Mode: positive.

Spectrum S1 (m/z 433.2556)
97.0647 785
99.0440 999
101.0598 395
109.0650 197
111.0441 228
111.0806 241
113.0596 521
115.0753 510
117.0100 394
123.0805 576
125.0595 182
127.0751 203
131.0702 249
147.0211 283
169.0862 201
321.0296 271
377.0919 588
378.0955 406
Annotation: Fragments with one fitting formula: 123.0805 C8H11O+, 115.0753 C6H11O2+, 111.0806 C7H11O+, 101.0598 C5H9O2+, 99.0440 C5H7O2+. Formula: undetermined. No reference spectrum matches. RT 3.8 min.

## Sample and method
Source: Homo sapiens
MS platform: LTQ Velos ETD
Sample: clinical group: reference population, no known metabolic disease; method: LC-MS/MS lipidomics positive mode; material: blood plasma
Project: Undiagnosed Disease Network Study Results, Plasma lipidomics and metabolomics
